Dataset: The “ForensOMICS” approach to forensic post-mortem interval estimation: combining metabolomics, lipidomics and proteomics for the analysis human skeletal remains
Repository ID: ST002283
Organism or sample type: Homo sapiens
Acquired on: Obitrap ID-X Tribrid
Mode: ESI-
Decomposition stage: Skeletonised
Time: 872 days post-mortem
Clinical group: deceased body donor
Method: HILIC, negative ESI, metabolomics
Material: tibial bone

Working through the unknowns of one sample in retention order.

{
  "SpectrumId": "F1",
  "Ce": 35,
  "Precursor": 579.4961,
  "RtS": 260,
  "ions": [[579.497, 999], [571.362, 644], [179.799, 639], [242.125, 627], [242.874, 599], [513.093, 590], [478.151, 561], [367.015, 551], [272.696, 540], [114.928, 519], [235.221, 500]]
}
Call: Best ion formula, uncertain: C36H67O5-. A better scan would help confirm this. Some main peaks are unassigned, so the spectrum may be mixed.

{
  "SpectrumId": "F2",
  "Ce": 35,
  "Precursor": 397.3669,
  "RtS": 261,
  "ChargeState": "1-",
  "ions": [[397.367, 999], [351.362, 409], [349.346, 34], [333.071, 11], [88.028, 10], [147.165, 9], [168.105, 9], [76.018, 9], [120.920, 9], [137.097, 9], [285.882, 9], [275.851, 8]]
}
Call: Best ion formula, uncertain: C25H49O3-. Estimated probability 0.90.
Assigned peaks: 349.346 C24H45O- (loss of CH4O2); 351.362 C24H47O- (loss of CH2O2); 397.367 C25H49O3- precursor

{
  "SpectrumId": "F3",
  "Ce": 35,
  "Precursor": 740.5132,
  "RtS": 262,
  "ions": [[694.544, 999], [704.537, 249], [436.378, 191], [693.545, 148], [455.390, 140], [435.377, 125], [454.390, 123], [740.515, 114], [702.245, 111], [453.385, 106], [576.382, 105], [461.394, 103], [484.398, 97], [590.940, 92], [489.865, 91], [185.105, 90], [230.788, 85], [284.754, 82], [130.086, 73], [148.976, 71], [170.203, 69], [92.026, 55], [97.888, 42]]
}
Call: Unknown. The spectrum may be mixed.

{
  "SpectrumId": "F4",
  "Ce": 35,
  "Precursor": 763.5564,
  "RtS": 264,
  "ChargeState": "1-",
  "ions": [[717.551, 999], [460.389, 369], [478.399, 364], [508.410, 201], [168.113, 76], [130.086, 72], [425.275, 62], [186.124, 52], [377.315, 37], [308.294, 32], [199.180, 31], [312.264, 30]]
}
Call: Best ion formula, uncertain: C42H75N4O8-. Estimated probability 0.55.
Assigned peaks: 130.086 C6H12NO2-; 168.113 C8H14N3O-; 186.124 C8H16N3O2-; 425.275 C21H37N4O5-; 460.389 C28H50N3O2-; 478.399 C28H52N3O3-; 508.410 C29H54N3O4-; 717.551 C41H73N4O6- (loss of CH2O2)

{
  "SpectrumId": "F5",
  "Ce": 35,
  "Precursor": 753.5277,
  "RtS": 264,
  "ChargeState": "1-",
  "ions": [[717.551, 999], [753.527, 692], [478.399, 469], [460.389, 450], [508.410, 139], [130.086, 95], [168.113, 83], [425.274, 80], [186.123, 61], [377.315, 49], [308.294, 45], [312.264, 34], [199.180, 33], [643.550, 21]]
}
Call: Precursor loses HCl to 717.551.

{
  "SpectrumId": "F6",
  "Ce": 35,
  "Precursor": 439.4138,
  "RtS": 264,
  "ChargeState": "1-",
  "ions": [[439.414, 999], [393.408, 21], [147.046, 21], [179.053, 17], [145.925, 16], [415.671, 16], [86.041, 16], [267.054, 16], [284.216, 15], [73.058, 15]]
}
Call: Best ion formula, uncertain: C28H55O3-.

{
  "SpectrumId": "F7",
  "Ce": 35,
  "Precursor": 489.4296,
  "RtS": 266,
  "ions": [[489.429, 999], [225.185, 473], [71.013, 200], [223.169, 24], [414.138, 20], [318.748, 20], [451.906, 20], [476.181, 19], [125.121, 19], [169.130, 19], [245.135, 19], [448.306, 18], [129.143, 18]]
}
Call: Ion C32H57O3-, likely [M-H]- of C32H58O3; structure open. Estimated probability 0.70.
Assigned peaks: 71.013 C3H3O2-; 223.169 C14H23O2-; 225.185 C14H25O2-; 489.429 C32H57O3- precursor

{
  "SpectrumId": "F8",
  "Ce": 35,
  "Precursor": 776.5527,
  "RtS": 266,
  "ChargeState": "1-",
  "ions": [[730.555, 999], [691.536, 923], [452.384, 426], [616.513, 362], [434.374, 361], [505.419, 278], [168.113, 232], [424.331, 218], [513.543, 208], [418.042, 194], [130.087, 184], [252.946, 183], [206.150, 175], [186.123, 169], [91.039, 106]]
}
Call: No annotation.

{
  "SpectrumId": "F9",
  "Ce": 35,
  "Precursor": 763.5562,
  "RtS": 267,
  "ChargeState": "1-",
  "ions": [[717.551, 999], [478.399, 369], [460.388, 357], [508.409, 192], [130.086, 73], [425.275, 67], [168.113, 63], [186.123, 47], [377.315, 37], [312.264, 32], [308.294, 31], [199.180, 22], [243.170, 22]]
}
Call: Best ion formula, uncertain: C42H75N4O8-. Estimated probability 0.55.
Assigned peaks: 130.086 C6H12NO2-; 168.113 C8H14N3O-; 186.123 C8H16N3O2-; 425.275 C21H37N4O5-; 460.388 C28H50N3O2-; 478.399 C28H52N3O3-; 508.409 C29H54N3O4-; 717.551 C41H73N4O6- (loss of CH2O2)

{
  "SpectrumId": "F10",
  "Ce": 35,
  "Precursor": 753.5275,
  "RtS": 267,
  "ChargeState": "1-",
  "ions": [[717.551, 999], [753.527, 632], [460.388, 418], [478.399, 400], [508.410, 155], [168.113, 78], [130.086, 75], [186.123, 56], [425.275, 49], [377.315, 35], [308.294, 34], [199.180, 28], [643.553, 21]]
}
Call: Precursor loses HCl to 717.551.

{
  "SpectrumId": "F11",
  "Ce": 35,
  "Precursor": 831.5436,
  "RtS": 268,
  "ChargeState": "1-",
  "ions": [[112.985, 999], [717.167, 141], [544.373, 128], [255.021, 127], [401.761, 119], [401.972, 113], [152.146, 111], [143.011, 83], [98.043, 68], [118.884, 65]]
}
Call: Best ion formula, uncertain: C41H81N2NaO11P-. This ion alone may not settle the call. Estimated probability 0.85.
Assigned peaks: 112.985 C2H2NaO4-; 544.373 C27H56NNaO6P-

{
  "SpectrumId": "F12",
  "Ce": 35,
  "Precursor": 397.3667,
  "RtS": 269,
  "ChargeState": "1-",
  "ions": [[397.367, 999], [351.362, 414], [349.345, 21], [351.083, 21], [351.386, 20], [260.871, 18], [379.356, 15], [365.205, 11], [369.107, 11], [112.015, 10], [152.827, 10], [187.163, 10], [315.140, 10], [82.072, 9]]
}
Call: Best ion formula, uncertain: C25H49O3-. Class: Fatty Acyls. Estimated probability 0.88.
Assigned peaks: 349.345 C24H45O- (loss of CH4O2); 351.362 C24H47O- (loss of CH2O2); 397.367 C25H49O3- precursor

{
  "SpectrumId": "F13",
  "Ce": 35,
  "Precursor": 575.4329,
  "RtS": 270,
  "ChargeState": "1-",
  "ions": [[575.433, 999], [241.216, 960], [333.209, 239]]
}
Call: Ranked ion formulas (unconfirmed): C32H63O6S- 0.70. Assuming C32H63O6S-: assigned ions: 333.209 C17H33O4S-, 241.216 C15H29O2-.

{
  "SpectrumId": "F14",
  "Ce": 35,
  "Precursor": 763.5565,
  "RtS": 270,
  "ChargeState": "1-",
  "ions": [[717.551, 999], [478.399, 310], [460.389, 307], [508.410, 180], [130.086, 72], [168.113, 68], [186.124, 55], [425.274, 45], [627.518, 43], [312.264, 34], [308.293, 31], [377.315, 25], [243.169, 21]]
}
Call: Best ion formula, uncertain: C42H75N4O8-. Estimated probability 0.55.
Assigned peaks: 130.086 C6H12NO2-; 168.113 C8H14N3O-; 186.124 C8H16N3O2-; 425.274 C21H37N4O5-; 460.389 C28H50N3O2-; 478.399 C28H52N3O3-; 508.410 C29H54N3O4-; 717.551 C41H73N4O6- (loss of CH2O2)

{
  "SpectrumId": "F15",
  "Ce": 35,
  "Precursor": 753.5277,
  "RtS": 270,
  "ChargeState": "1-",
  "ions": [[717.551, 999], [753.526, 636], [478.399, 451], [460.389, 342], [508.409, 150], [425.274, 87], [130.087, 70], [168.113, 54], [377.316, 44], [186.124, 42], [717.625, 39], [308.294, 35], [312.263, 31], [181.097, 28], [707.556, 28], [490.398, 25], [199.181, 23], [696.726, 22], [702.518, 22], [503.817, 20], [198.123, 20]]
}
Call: Precursor loses HCl to 717.551.
